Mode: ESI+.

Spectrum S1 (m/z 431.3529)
135.0809 43 C9H11O+
137.0598 58 C8H9O2+
137.0972 47 C9H13O+
149.0969 94 C10H13O+
151.0756 157 C9H11O2+
163.1117 86 C11H15O+
164.0829 141 C10H12O2+•
165.0557 119 C9H9O3+
165.0910 999 C10H13O2+
166.0941 119
167.0705 480 C9H11O3+
168.0735 61
175.1111 53
177.0907 163 C11H13O2+
179.0713 47 C10H11O3+
189.0906 50 C12H13O2+
191.1062 120 C12H15O2+
193.0870 74 C11H13O3+
203.1072 48 C13H15O2+
205.1223 155 C13H17O2+
207.1010 73
219.1385 60 C14H19O2+
429.3741 92
431.3529 117 C28H47O3+ (precursor)
Interpretation: Best ion formula, uncertain: C28H47O3+. A better scan would help confirm this. (p = 0.68). Observed at 624 s.

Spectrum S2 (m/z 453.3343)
187.0366 999 C9H8NaO3+
188.0422 116
205.0468 74
453.3344 388 C28H46NaO3+ (precursor)
Interpretation: Best ion formula, uncertain: C28H46NaO3+. (p = 0.58). Observed at 624 s.
Candidates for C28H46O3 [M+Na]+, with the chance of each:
- Cc1c(O)cc2c(c1C=O)OC(C)(CCCC(C)CCCC(C)CCCC(C)C)CC2, p=0.11
- Cc1cc(O)c(C=O)c2c1OC(C)(CCCC(C)CCCC(C)CCCC(C)C)CC2, p=0.10
- CC(=O)c1c(O)ccc2c1OC(C)(CCCC(C)CCCC(C)CCCC(C)C)CC2, p=0.06
- CC(=O)c1cc2c(cc1O)OC(C)(CCCC(C)CCCC(C)CCCC(C)C)CC2, p=0.04
- other, p=0.69

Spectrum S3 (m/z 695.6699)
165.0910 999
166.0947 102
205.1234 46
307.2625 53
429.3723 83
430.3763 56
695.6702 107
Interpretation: Formula candidates: C48H87O2+ (score 0.88, explains 56%). The first would be C48H86O2 as [M+H]+. Assuming C48H87O2+: assigned ions: 429.3723 C29H49O2+, 205.1234 C13H17O2+, 165.0910 C10H13O2+. Observed at 624 s.

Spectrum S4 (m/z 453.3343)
187.0368 999 C9H8NaO3+
188.0403 124
205.0456 63
453.3347 195 C28H46NaO3+ (precursor)
Interpretation: Best ion formula, uncertain: C28H46NaO3+. (p = 0.58). Observed at 627 s.
Candidates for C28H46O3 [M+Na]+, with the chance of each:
- Cc1c(O)cc2c(c1C=O)OC(C)(CCCC(C)CCCC(C)CCCC(C)C)CC2, p=0.11
- Cc1cc(O)c(C=O)c2c1OC(C)(CCCC(C)CCCC(C)CCCC(C)C)CC2, p=0.10
- CC(=O)c1c(O)ccc2c1OC(C)(CCCC(C)CCCC(C)CCCC(C)C)CC2, p=0.06
- CC(=O)c1cc2c(cc1O)OC(C)(CCCC(C)CCCC(C)CCCC(C)C)CC2, p=0.04
- other, p=0.69

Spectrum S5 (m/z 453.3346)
187.0364 999 C9H8NaO3+
188.0392 105
205.0480 73
453.3325 176 C28H46NaO3+ (precursor)
Interpretation: Best ion formula, uncertain: C28H46NaO3+. (p = 0.58). Observed at 628 s.
Candidates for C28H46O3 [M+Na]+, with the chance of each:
- Cc1c(O)cc2c(c1C=O)OC(C)(CCCC(C)CCCC(C)CCCC(C)C)CC2, p=0.11
- Cc1cc(O)c(C=O)c2c1OC(C)(CCCC(C)CCCC(C)CCCC(C)C)CC2, p=0.10
- CC(=O)c1c(O)ccc2c1OC(C)(CCCC(C)CCCC(C)CCCC(C)C)CC2, p=0.06
- CC(=O)c1cc2c(cc1O)OC(C)(CCCC(C)CCCC(C)CCCC(C)C)CC2, p=0.04
- other, p=0.69

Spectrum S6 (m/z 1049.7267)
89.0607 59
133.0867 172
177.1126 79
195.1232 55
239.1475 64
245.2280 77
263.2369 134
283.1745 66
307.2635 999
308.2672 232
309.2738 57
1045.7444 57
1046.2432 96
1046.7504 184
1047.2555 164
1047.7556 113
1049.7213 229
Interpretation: Small ions: 89.0607 C4H9O2+. Observed at 633 s.

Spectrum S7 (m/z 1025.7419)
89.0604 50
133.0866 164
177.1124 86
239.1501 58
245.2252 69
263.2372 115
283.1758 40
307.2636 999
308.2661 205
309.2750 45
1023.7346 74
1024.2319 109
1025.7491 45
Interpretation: Small ions: 89.0604 C4H9O2+. Observed at 636 s.

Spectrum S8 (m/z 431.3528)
135.0815 46 C9H11O+
137.0596 118 C8H9O2+
137.0961 71 C9H13O+
149.0965 86 C10H13O+
151.0753 283 C9H11O2+
163.1118 101 C11H15O+
164.0829 124 C10H12O2+•
165.0550 164 C9H9O3+
165.0914 999 C10H13O2+
166.0951 94
167.0706 621 C9H11O3+
168.0746 53
175.0755 48 C11H11O2+
175.1110 46
177.0909 166 C11H13O2+
179.0705 71 C10H11O3+
179.1068 58 C11H15O2+
189.0913 69 C12H13O2+
191.1058 125
193.0863 102 C11H13O3+
203.1063 61 C13H15O2+
205.1223 153 C13H17O2+
207.1005 86
217.1216 41
219.1372 47
221.1167 48 C13H17O3+
429.3750 83
431.3531 96 C28H47O3+ (precursor)
Interpretation: Best ion formula, uncertain: C28H47O3+. A better scan would help confirm this. (p = 0.70). Observed at 638 s.
Candidates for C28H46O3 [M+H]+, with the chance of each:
- CC1=C(C)C2=C(CCC(C)(CCCC(C)CCCC(C)CCCC(C)C)O2)C(=O)C1=O, p=0.07
- CC(=CCC1=C(O)C(C)=C(C)C(=O)C1=O)CCCC(C)CCCC(C)CCCC(C)C, p=0.04
- Cc1c(O)cc2c(c1C)OC(C)(CCCC(C)CCCC(C)CCCC(C)C)CC2=O, p=0.03
- other, p=0.86

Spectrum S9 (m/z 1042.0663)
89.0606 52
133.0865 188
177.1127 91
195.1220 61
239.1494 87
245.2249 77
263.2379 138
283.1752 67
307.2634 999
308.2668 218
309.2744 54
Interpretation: Small ions: 89.0606 C4H9O2+. Observed at 639 s.

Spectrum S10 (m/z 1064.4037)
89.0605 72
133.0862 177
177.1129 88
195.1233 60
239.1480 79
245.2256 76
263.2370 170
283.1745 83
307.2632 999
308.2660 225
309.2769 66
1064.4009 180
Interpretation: Small ions: 89.0605 C4H9O2+. Observed at 641 s.

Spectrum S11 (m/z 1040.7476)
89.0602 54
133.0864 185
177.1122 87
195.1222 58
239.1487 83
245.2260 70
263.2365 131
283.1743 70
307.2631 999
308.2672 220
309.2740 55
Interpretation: Small ions: 89.0602 C4H9O2+. Observed at 651 s.

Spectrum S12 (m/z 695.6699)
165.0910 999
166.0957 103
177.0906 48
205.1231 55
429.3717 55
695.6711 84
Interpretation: Formula candidates: C48H87O2+ (score 0.89, explains 52%). The first would be C48H86O2 as [M+H]+. Assuming C48H87O2+: fragments: 429.3717 C29H49O2+, 205.1231 C13H17O2+, 177.0906 C11H13O2+, 165.0910 C10H13O2+. Observed at 656 s.

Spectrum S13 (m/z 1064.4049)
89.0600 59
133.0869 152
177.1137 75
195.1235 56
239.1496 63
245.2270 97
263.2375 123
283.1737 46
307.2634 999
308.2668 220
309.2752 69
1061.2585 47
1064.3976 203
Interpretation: Small ions: 89.0600 C4H9O2+. Observed at 657 s.

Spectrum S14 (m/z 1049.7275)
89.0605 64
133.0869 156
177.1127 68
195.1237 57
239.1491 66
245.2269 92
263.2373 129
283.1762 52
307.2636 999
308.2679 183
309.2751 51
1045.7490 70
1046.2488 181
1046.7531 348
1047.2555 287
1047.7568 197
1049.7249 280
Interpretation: Small ions: 89.0605 C4H9O2+. Observed at 665 s.

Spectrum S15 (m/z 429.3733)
149.0947 71
151.0786 64
163.1108 111
164.0798 128
165.0908 999 C10H13O2+
166.0932 112
167.0704 90
175.1127 53 C12H15O+
177.0911 128 C11H13O2+
189.1243 42
191.1073 159 C12H15O2+
201.1249 49
205.1228 217 C13H17O2+
233.1544 41 C15H21O2+
427.3403 52
429.3727 145 C29H49O2+ (precursor)
Interpretation: Composition C29H49O2+; not identified further. Class: Prenol lipids. A better scan would help confirm this. (p = 0.94). Observed at 675 s.
Candidates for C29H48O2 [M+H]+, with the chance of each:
- C=C(C)CCCC(C)CCCC(C)CCCC1(C)CCc2c(C)c(O)c(C)c(C)c2O1, p=0.30
- C=C(C)C(CCC(C)CCCC(C)C)CCC1(C)CCc2c(C)c(O)c(C)c(C)c2O1, p=0.03
- other, p=0.67

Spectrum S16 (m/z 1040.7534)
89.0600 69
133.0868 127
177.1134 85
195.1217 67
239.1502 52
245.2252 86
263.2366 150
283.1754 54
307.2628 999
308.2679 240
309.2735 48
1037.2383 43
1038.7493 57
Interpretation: Small ions: 89.0600 C4H9O2+. Observed at 677 s.

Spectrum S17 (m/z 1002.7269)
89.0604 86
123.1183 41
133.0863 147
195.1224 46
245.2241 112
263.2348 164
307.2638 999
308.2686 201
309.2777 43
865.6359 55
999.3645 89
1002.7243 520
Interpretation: Small ions: 89.0604 C4H9O2+. Observed at 742 s.

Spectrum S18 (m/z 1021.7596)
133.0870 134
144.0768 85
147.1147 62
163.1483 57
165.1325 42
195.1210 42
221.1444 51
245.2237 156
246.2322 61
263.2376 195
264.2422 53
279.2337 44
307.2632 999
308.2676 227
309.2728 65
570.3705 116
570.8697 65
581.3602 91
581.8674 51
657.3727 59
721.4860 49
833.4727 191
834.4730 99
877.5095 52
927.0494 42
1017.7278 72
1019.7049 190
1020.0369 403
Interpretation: Small ions: 163.1483 C12H19+, 144.0768 C5H10N3O2+. Observed at 762 s.

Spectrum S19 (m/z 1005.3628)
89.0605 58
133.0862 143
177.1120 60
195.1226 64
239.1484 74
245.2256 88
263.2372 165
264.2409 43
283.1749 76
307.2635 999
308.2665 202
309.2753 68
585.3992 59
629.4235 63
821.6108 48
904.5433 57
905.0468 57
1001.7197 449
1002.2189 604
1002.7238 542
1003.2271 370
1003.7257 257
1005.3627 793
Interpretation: Small ions: 89.0605 C4H9O2+. Observed at 786 s.

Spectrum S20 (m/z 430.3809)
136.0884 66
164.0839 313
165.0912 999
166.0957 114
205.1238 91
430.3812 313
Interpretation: Formula candidates: C25H53NO2P+ (score 0.15, explains 69%). Observed at 801 s.

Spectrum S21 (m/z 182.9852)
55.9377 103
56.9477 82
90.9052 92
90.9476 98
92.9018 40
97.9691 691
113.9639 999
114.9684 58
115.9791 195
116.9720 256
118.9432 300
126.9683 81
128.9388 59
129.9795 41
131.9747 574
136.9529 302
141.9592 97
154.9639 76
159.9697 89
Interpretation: Likely inorganic or metal-containing ion. (p = 0.80). Observed at 806 s.

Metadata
Source given for the study: food metagenome
Instrument: maXis
Run details: method: C18 reverse phase, positive ESI, maXis Impact HD; extract: ethanol-water; material: beverage
Data set: GFOP - Food - Plate1-26;28
Tags: Food, Global FoodOmics, GFOP, Beverage
